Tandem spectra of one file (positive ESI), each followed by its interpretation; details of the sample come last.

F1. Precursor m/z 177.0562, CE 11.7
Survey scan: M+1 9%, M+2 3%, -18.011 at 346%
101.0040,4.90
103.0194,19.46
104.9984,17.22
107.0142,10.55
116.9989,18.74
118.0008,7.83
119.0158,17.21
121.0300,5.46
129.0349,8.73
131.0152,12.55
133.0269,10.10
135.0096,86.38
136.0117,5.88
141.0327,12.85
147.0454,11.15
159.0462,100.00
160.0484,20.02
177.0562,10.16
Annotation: Probably not a sample metabolite as such: aluminium adduct ion, AlC5H12NO4+. Retention 863 s.

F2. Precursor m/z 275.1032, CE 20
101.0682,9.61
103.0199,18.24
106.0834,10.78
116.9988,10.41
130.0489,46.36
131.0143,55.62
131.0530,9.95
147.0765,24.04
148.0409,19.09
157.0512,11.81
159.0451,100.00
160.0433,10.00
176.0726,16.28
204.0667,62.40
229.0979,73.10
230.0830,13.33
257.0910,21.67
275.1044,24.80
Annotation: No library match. No formula scored well. Mass differences fit H2O to 257.0910, CH2O2 to 229.0979. Low-mass fragments fit 130.0489 C5H8NO3+. Retention 860 s.

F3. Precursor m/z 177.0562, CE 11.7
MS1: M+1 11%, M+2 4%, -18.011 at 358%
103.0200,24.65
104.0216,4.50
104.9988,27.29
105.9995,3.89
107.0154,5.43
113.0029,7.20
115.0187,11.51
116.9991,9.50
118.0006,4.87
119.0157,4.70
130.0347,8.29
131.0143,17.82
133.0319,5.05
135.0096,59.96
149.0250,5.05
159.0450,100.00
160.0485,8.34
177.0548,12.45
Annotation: Probably not a sample metabolite as such: aluminium adduct ion, AlC5H12NO4+. Retention 874 s.

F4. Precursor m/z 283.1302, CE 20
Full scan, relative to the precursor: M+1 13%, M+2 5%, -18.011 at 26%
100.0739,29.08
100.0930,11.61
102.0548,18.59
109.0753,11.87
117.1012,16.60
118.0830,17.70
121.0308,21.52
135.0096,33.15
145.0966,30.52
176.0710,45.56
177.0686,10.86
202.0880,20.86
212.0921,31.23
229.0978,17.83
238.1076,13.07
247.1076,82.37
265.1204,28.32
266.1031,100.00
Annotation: Likely formula C10H22N2O5S ([M+H]+, ion C10H23N2O5S+). Retention 871 s.

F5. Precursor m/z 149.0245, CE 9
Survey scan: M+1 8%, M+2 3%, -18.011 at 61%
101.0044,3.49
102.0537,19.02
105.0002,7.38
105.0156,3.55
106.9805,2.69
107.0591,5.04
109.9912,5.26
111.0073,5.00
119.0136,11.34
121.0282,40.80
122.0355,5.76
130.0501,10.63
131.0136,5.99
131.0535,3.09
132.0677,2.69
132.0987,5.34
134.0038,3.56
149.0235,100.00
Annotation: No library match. No formula scored well. Mass differences fit H2O to 131.0136, CH2O to 119.0136. Low-mass fragments fit 102.0537 C4H8NO2+. Retention 868 s.

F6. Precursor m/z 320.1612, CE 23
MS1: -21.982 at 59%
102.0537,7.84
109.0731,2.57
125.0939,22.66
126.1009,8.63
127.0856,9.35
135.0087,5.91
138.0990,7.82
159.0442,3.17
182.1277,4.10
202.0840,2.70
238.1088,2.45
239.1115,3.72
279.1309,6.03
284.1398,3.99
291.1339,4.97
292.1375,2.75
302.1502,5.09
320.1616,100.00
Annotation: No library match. No formula scored well. Mass differences fit H2O to 302.1502, 2 H2O to 284.1398. Low-mass fragments fit 127.0856 C6H11N2O+, 126.1009 C6H12N3+, 102.0537 C4H8NO2+. Retention 878 s.

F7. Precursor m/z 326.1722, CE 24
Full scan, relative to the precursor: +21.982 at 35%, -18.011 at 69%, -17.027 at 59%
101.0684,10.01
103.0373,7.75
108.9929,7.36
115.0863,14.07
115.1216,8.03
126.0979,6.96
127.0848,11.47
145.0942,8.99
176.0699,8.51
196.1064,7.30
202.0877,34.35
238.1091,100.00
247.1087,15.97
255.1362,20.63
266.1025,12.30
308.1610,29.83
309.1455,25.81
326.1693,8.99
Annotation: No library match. Candidate ion formulas, none certain: C12H28N3O5S+ 0.25. Mass differences fit NH3 to 309.1455, H2O to 308.1610. Low-mass fragments fit 115.1216 C6H15N2+. Retention 875 s.

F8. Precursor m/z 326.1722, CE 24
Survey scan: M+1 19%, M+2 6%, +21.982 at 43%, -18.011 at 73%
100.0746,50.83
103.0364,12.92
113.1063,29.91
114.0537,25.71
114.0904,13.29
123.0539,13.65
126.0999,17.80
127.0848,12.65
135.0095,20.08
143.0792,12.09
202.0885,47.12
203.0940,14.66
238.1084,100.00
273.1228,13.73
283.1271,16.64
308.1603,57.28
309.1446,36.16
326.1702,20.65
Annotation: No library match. No formula scored well. Mass differences fit NH3 to 309.1446, H2O to 308.1603. Low-mass fragments fit 114.0537 C5H8NO2+, 113.1063 C6H13N2+, 100.0746 C5H10NO+. Retention 861 s.

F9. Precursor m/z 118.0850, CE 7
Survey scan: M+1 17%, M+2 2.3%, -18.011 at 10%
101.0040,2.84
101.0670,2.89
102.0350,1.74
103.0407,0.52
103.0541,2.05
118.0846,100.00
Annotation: Ion formula probably C5H12NO2+. This scan alone may not settle the call. Retention 878 s.

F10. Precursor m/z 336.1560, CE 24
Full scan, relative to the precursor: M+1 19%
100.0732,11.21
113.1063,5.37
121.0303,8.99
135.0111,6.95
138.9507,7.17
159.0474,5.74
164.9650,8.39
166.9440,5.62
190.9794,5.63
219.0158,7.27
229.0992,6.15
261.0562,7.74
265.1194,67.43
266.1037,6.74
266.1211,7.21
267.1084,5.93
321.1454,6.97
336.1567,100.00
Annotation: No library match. No formula scored well. Low-mass fragments fit 113.1063 C6H13N2+. Retention 864 s.

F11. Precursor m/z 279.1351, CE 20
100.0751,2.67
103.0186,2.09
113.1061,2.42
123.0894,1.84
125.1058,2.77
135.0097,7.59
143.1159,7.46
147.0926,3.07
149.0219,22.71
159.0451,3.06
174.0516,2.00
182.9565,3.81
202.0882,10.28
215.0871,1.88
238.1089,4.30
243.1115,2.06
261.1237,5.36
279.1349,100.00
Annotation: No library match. Candidate ion formulas, none certain: C11H23N2O4S+ 0.80. Top candidate: [M+H]+ of C11H22N2O4S. Mass differences fit H2O to 261.1237, C5H8O4 to 147.0926. Low-mass fragments fit 125.1058 C7H13N2+, 113.1061 C6H13N2+, 100.0751 C5H10NO+. Retention 864 s.

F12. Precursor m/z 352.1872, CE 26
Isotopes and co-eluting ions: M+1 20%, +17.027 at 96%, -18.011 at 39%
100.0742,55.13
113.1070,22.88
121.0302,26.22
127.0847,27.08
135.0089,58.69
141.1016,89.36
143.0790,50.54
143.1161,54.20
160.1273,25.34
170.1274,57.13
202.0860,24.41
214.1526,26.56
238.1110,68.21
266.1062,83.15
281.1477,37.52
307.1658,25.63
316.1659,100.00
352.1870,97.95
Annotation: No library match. No formula scored well. Mass differences fit 2 H2O to 316.1659, CH3NO to 307.1658. Low-mass fragments fit 170.1274 C8H16N3O+, 143.1161 C7H15N2O+. Retention 879 s.

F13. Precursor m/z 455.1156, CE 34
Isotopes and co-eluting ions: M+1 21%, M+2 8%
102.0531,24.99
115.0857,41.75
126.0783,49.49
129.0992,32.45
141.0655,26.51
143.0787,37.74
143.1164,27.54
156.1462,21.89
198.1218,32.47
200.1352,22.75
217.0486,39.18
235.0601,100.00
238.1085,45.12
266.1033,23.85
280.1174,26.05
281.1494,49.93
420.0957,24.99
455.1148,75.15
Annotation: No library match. No formula scored well. Low-mass fragments fit 143.1164 C7H15N2O+, 115.0857 C5H11N2O+. Retention 861 s.

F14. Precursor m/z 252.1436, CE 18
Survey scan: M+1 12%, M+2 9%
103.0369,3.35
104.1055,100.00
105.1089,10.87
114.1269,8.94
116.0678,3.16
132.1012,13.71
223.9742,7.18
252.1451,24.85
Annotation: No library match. No formula scored well. Low-mass fragments fit 132.1012 C6H14NO2+, 114.1269 C7H16N+, 104.1055 C5H14NO+. Retention 864 s.

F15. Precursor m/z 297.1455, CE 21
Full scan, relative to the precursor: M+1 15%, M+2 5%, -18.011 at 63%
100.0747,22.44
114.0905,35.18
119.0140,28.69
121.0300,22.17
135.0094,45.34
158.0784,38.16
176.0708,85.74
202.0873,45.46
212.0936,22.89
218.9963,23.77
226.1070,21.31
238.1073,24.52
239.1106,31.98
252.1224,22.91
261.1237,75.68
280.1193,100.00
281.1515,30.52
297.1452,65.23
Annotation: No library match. No formula scored well. Mass differences fit NH3 to 280.1193, 2 H2O to 261.1237. Low-mass fragments fit 114.0905 C6H12NO+, 100.0747 C5H10NO+. Retention 861 s.

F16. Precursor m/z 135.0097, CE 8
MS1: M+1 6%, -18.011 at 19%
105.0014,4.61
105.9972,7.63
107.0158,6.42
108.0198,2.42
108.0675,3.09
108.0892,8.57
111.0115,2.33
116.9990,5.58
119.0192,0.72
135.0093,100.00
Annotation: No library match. No formula scored well. Mass differences fit H2O to 116.9990, CO to 107.0158. Retention 877 s.

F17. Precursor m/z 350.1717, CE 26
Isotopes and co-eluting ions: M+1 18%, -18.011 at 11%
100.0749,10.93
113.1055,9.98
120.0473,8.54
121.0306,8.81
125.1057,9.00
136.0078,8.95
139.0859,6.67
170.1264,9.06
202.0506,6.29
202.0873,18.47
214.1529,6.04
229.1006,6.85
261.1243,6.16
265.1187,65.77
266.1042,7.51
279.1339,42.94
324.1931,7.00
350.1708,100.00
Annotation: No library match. Candidate ion formulas, none certain: C14H28N3O5S+ 0.20. Low-mass fragments fit 125.1057 C7H13N2+, 100.0749 C5H10NO+. Retention 863 s.

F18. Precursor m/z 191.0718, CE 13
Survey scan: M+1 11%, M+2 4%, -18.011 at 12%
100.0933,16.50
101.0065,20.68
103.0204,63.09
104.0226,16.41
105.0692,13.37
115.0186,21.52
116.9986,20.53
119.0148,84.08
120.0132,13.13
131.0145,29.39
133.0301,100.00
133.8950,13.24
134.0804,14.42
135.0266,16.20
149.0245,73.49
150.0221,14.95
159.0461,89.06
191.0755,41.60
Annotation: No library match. Candidate ion formulas, none certain: C8H15O3S+ 0.67. Mass differences fit CH4O to 159.0461, C3H6 to 149.0245. Retention 867 s.

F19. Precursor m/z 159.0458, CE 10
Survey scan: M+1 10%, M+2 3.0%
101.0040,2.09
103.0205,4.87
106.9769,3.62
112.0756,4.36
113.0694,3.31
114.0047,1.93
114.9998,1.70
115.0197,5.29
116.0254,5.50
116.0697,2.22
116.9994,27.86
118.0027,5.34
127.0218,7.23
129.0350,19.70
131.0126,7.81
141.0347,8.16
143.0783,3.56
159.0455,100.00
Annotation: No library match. No formula scored well. Mass differences fit H2O to 141.0347, CH2O to 129.0350, C3H6 to 116.9994. Low-mass fragments fit 113.0694 C5H9N2O+. Retention 871 s.

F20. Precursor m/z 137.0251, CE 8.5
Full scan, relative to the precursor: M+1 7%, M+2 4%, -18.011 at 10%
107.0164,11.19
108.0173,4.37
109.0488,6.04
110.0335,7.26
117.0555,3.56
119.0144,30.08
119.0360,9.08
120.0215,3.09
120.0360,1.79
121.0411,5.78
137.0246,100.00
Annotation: Ion formula probably C4H9O3S+. This scan alone may not settle the call. Retention 874 s.

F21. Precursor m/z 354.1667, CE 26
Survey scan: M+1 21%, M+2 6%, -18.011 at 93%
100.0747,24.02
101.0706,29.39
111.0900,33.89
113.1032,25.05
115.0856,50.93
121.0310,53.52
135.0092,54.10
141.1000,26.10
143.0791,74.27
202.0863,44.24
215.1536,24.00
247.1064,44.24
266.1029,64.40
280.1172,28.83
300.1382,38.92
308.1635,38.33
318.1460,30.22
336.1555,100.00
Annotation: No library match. No formula scored well. Mass differences fit H2O to 336.1555, 2 H2O to 318.1460. Low-mass fragments fit 115.0856 C5H11N2O+, 111.0900 C6H11N2+, 100.0747 C5H10NO+. Retention 877 s.

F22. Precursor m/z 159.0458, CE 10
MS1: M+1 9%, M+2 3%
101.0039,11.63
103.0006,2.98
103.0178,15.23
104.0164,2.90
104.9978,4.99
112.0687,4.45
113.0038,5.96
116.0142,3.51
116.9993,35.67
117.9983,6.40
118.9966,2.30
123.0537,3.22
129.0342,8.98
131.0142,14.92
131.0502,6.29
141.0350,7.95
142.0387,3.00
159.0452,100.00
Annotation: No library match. No formula scored well. Mass differences fit H2O to 141.0350, C2H4 to 131.0142, CH2O to 129.0342, C3H6 to 116.9993. Retention 881 s.

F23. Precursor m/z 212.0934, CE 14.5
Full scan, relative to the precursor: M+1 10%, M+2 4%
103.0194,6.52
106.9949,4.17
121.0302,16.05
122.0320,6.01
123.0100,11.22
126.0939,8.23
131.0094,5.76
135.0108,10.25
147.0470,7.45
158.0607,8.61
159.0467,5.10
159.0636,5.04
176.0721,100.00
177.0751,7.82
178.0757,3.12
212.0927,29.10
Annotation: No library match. Candidate ion formulas, none certain: C7H18NO4S+ 0.17. Mass differences fit 2 H2O to 176.0721, C3H9NO2 to 121.0302. Retention 871 s.

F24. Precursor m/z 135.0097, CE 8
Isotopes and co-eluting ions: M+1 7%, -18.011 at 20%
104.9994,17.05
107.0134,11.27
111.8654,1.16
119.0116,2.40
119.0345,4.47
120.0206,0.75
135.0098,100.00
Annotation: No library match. No formula scored well. Mass differences fit CH2O to 104.9994. Retention 867 s.

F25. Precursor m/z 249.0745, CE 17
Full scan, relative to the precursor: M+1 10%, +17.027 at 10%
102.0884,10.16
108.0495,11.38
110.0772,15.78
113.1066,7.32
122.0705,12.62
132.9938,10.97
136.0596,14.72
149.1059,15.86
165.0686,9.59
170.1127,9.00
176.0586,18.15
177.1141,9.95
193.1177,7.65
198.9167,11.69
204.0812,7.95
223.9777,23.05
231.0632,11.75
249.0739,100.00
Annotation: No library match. No formula scored well. Mass differences fit H2O to 231.0632. Low-mass fragments fit 122.0705 C6H8N3+, 113.1066 C6H13N2+. Retention 860 s.

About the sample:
Organism or sample type: Homo sapiens
Instrument: Agilent 6550 QTOF
Material: follicular fluid
Method: HILIC positive mode
Clinical group: unexplained infertility
Sample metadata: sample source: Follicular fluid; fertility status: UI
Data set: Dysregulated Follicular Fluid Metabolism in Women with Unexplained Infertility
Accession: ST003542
